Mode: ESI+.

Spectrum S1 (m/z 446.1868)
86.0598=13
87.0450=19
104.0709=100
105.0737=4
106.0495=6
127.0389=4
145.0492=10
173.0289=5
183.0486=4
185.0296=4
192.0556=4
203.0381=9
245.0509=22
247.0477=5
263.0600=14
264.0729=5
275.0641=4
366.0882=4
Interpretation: Low-mass fragments fit 106.0495 C3H8NO3+, 104.0709 C4H10NO2+, 86.0598 C4H8NO+. Elutes at 0.3 min.

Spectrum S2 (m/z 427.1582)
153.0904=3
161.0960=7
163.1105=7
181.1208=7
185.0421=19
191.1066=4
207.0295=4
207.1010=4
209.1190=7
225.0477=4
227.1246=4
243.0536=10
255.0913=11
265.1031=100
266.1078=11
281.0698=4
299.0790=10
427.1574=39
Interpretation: Ion formula probably C18H28NaO10+. This scan alone may not settle the call. Elutes at 3.4 min.

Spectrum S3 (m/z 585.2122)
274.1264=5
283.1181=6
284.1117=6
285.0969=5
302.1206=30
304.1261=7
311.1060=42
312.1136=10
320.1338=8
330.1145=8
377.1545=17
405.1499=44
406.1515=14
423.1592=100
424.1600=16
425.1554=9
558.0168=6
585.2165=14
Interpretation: Neutral losses: C6H10O5 to 423.1592, C6H12O6 to 405.1499. Elutes at 3.1 min.

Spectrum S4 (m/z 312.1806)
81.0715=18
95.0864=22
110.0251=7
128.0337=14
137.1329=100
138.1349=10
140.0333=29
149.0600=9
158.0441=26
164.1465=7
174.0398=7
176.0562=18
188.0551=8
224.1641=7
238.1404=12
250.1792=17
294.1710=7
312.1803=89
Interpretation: Likely formula C16H25NO5 ([M+H]+, ion C16H26NO5+). Elutes at 4.3 min.
Assigned peaks: 312.1803 = precursor; 294.1710 = C16H24NO4+; 250.1792 = C15H24NO2+; 224.1641 = C13H22NO2+; 188.0551 = C7H10NO5+; 176.0562 = C6H10NO5+; 174.0398 = C6H8NO5+; 158.0441 = C6H8NO4+; 149.0600 = C9H9O2+; 140.0333 = C6H6NO3+; 137.1329 = C10H17+; 128.0337 = C5H6NO3+; 95.0864 = C7H11+

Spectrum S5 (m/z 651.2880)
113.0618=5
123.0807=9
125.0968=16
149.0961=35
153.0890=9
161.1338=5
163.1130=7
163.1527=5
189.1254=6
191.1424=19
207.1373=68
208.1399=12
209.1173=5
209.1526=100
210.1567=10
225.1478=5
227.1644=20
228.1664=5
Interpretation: Ion formula probably C29H47O16+. Elutes at 3.1 min.
Assigned peaks: 227.1644 = C13H23O3+; 225.1478 = C13H21O3+; 209.1526 = C13H21O2+; 209.1173 = C12H17O3+; 207.1373 = C13H19O2+; 191.1424 = C13H19O+; 149.0961 = C10H13O+; 125.0968 = C8H13O+; 123.0807 = C8H11O+

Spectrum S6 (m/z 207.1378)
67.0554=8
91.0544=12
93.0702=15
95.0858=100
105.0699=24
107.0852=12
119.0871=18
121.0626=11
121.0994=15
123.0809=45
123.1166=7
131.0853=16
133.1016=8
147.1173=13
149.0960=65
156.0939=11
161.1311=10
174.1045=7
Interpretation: Likely formula C13H18O2 ([M+H]+, ion C13H19O2+). Elutes at 3.2 min.
Assigned peaks: 156.0939 = C12H12+•; 149.0960 = C10H13O+; 147.1173 = C11H15+; 133.1016 = C10H13+; 131.0853 = C10H11+; 123.1166 = C9H15+; 123.0809 = C8H11O+; 107.0852 = C8H11+; 105.0699 = C8H9+; 95.0858 = C7H11+; 93.0702 = C7H9+; 91.0544 = C7H7+
Chance of each structure for C13H18O2 [M+H]+: 6% 4-Oxo-b-ionone, CC(=O)C=CC1=C(C)C(=O)CCC1(C)C; 4% 3,5,5-trimethyl-4-[(E)-3-oxobut-1-enyl]cyclohex-3-en-1-one, CC(=O)C=CC1=C(C)CC(=O)CC1(C)C; 90% something else

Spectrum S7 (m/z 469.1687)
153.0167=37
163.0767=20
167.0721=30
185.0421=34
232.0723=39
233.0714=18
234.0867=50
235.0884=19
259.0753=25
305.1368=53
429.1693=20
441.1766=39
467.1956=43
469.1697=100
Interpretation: Ion formula C20H30NaO11+; adduct and structure open. This scan alone may not settle the call. Elutes at 3.3 min.

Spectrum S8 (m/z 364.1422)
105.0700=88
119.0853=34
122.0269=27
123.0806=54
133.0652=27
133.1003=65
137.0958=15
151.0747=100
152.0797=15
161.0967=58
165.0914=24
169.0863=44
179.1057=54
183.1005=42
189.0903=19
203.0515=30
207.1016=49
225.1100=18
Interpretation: Low-mass fragments fit 169.0863 C9H13O3+, 165.0914 C10H13O2+, 137.0958 C9H13O+, 123.0806 C8H11O+, 119.0853 C9H11+, 105.0700 C8H9+. Elutes at 2.8 min.

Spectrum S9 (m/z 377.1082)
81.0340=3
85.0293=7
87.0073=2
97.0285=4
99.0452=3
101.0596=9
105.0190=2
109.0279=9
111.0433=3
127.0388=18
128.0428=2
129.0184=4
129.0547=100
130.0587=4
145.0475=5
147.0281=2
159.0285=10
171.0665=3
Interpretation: Tentatively Furaneol 4-(6-malonylglucoside), CC1=C(OC2OC(COC(=O)CC(=O)O)C(O)C(O)C2O)C(=O)C(C)O1 or a related isomer (C15H20O11, [M+H]+). Elutes at 2.5 min.
Assigned peaks: 159.0285 = C6H7O5+; 129.0547 = C6H9O3+; 127.0388 = C6H7O3+; 109.0279 = C6H5O2+; 101.0596 = C5H9O2+; 97.0285 = C5H5O2+; 85.0293 = C4H5O2+
Chance of each structure for C15H20O11 [M+H]+: 54% Furaneol 4-(6-malonylglucoside), CC1=C(OC2OC(COC(=O)CC(=O)O)C(O)C(O)C2O)C(=O)C(C)O1; 5% CC1=C(OC2OC(COC(=O)CC(=O)O)C(O)C(O)C2O)OC(C)C1=O; 41% something else

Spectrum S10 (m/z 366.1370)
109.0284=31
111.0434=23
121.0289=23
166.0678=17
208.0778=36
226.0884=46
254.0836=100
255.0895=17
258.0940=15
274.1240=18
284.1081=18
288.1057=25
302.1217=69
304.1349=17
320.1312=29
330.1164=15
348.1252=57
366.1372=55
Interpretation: Likely formula C18H23NO5S ([M+H]+, ion C18H24NO5S+). Elutes at 3.5 min.
Assigned peaks: 366.1372 = precursor; 348.1252 = C18H22NO4S+; 330.1164 = C18H20NO3S+; 320.1312 = C17H22NO3S+; 302.1217 = C17H20NO2S+; 288.1057 = C16H18NO2S+; 284.1081 = C14H20O4S+•; 258.0940 = C15H16NOS+; 254.0836 = C12H16NO3S+; 166.0678 = C9H12NS+; 121.0289 = C7H5O2+; 111.0434 = C6H7O2+; 109.0284 = C6H5O2+

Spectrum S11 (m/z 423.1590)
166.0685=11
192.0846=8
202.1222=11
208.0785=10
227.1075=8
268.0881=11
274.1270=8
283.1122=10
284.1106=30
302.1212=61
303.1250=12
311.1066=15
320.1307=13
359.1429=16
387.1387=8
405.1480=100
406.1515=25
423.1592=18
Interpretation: Likely formula C20H26N2O6S ([M+H]+, ion C20H27N2O6S+). Elutes at 3.5 min.
Assigned peaks: 423.1592 = precursor; 405.1480 = C20H25N2O5S+; 387.1387 = C20H23N2O4S+; 359.1429 = C19H23N2O3S+; 320.1307 = C17H22NO3S+; 311.1066 = C14H19N2O4S+; 302.1212 = C17H20NO2S+; 284.1106 = C17H18NOS+; 283.1122 = C13H19N2O3S+; 274.1270 = C16H20NOS+; 268.0881 = C12H16N2O3S+•; 227.1075 = C15H15O2+; 208.0785 = C11H14NOS+; 202.1222 = C13H16NO+; 192.0846 = C11H14NS+; 166.0685 = C9H12NS+

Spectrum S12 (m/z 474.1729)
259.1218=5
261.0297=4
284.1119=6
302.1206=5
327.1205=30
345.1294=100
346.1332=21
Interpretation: Likely Folinic acid, Nc1nc(=O)c2c([nH]1)NCC(CNc1ccc(C(=O)NC(CCC(=O)O)C(=O)O)cc1)N2C=O (C20H23N7O7, [M+H]+). Likely class: Carboxylic acids and derivatives. Elutes at 1.1 min.
Assigned peaks: 345.1294 = C15H17N6O4+; 327.1205 = C15H15N6O3+ from *C(=O)c1ccc(NCC2CNc3[nH]c(N)nc(=O)c3N2C=O)cc1; 302.1206 = C9H16N7O5+; 284.1119 = C13H18NO6+
Chance of each structure for C20H23N7O7 [M+H]+: 74% Folinic acid, Nc1nc(=O)c2c([nH]1)NCC(CNc1ccc(C(=O)NC(CCC(=O)O)C(=O)O)cc1)N2C=O; 5% CN1C(=O)c2nc(N)nc(=O)n2CC1CNc1ccc(C(=O)NC(CCC(=O)O)C(=O)O)cc1; 3% 10-Formyltetrahydrofolate, Nc1nc2c(c(=O)[nH]1)NC(CN(C=O)c1ccc(C(=O)NC(CCC(=O)O)C(=O)O)cc1)CN2; 18% something else

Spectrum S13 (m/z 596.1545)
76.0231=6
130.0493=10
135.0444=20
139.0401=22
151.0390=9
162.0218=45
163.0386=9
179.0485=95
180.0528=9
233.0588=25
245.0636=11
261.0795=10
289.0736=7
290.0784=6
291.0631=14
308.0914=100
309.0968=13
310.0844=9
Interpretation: Candidate ion formulas, none certain: C25H30N3O12S+ 0.15. Low-mass fragments fit 130.0493 C5H8NO3+. Elutes at 2.9 min.

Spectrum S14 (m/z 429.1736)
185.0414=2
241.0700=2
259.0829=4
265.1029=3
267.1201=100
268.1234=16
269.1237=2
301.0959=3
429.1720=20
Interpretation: Likely formula C18H30O10 ([M+Na]+, ion C18H30NaO10+). This scan alone may not settle the call. Elutes at 3.7 min.
Assigned peaks: 429.1720 = precursor; 267.1201 = C12H20NaO5+

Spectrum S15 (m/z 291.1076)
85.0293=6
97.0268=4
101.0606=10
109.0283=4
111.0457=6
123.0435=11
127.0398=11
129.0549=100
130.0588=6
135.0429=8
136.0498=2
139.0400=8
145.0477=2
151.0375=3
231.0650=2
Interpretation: Neutral losses: C6H10O5 to 129.0549. Low-mass fragments fit 129.0549 C6H9O3+. Elutes at 0.7 min.

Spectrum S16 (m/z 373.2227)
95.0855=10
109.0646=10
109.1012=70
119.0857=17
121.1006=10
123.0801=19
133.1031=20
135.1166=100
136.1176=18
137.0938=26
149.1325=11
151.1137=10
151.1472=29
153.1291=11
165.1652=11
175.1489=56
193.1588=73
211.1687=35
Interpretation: Likely formula C19H32O7 ([M+H]+, ion C19H33O7+). Likely class: Fatty Acyls. Elutes at 4.1 min.
Assigned peaks: 211.1687 = C13H23O2+; 193.1588 = C13H21O+; 175.1489 = C13H19+; 151.1472 = C11H19+; 149.1325 = C11H17+; 135.1166 = C10H15+; 123.0801 = C8H11O+; 121.1006 = C9H13+; 119.0857 = C9H11+; 109.1012 = C8H13+; 109.0646 = C7H9O+; 95.0855 = C7H11+
Chance of each structure for C19H32O7 [M+H]+: 12% CC1=CC(=O)CC(C)(C)C1CCC(C)OC1OC(CO)C(O)C(O)C1O; 88% something else

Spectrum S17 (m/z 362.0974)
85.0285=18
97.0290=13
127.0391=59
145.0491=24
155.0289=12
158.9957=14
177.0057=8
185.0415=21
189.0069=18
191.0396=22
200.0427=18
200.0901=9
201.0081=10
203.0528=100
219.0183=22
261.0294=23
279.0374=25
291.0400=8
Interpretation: Low-mass fragments fit 127.0391 C6H7O3+, 97.0290 C5H5O2+, 85.0285 C4H5O2+. Elutes at 0.4 min.

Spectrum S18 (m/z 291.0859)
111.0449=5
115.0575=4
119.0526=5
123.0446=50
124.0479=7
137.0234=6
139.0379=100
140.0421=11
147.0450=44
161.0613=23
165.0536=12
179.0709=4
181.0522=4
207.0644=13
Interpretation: Ion formula probably C15H15O6+. The call may need more than this one scan. Elutes at 1.6 min.
Assigned peaks: 207.0644 = C11H11O4+; 165.0536 = C9H9O3+; 147.0450 = C9H7O2+; 139.0379 = C7H7O3+; 137.0234 = C7H5O3+; 123.0446 = C7H7O2+; 111.0449 = C6H7O2+

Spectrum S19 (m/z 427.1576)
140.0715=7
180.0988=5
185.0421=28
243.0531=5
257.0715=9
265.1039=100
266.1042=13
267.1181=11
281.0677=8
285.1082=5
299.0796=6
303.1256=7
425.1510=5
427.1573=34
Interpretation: Likely formula C18H28O10 ([M+Na]+, ion C18H28NaO10+). This scan alone may not settle the call. Elutes at 3.5 min.
Assigned peaks: 265.1039 = C12H18NaO5+; 185.0421 = C6H10NaO5+

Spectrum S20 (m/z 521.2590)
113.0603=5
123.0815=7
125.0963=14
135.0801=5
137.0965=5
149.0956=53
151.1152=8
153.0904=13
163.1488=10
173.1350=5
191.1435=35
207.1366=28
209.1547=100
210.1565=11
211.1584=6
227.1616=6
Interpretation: Ion formula C24H41O12+; adduct and structure open. This scan alone may not settle the call. Elutes at 3.3 min.

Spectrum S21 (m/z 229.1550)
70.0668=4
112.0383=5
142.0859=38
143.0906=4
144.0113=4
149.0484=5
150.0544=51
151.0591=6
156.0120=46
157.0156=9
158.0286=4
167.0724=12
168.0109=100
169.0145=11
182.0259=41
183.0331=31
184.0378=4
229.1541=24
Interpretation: Ion formula C11H21N2O3+; adduct and structure open. This scan alone may not settle the call. Much of the strong signal is not assigned to this ion. Elutes at 0.4 min.

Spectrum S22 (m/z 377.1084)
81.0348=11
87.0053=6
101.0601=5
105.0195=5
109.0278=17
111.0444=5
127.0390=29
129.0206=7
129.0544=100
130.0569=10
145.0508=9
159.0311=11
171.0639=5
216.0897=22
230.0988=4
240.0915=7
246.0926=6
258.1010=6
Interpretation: Low-mass fragments fit 145.0508 C7H5N4+, 129.0544 C6H9O3+, 127.0390 C6H7O3+. Elutes at 2.4 min.

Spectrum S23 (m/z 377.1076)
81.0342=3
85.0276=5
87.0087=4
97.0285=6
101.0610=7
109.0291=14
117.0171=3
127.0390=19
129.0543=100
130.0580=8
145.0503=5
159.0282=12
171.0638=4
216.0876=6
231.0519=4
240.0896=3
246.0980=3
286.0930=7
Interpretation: Tentatively Furaneol 4-(6-malonylglucoside), CC1=C(OC2OC(COC(=O)CC(=O)O)C(O)C(O)C2O)C(=O)C(C)O1 or a related isomer (C15H20O11, [M+H]+). Elutes at 2.4 min.
Assigned peaks: 159.0282 = C6H7O5+; 145.0503 = C6H9O4+; 129.0543 = C6H9O3+; 127.0390 = C6H7O3+; 109.0291 = C6H5O2+; 97.0285 = C5H5O2+; 85.0276 = C4H5O2+
Chance of each structure for C15H20O11 [M+H]+: 53% Furaneol 4-(6-malonylglucoside), CC1=C(OC2OC(COC(=O)CC(=O)O)C(O)C(O)C2O)C(=O)C(C)O1; 5% CC1=C(OC2OC(COC(=O)CC(=O)O)C(O)C(O)C2O)OC(C)C1=O; 42% something else

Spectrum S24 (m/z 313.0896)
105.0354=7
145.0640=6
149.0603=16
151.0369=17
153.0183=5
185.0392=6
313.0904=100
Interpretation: Likely formula C12H18O8 ([M+Na]+, ion C12H18NaO8+). This ion alone may not settle the call. Elutes at 0.7 min.
Assigned peaks: 313.0904 = precursor; 153.0183 = C7H5O4+; 151.0369 = C6H8NaO3+; 149.0603 = C9H9O2+; 145.0640 = C10H9O+

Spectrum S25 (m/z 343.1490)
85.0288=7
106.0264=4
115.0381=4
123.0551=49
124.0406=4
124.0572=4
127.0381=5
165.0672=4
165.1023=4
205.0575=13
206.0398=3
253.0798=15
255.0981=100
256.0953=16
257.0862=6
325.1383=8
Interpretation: Candidate ion formulas, none certain: C13H24N2NaO7+ 0.15. Low-mass fragments fit 123.0551 C6H7N2O+, 85.0288 C4H5O2+. Elutes at 0.6 min.

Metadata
Source given for the study: food metagenome
MS platform: maXis
Sample metadata: material: Mango_raw
Dataset: Qemistree Food data set with inputs
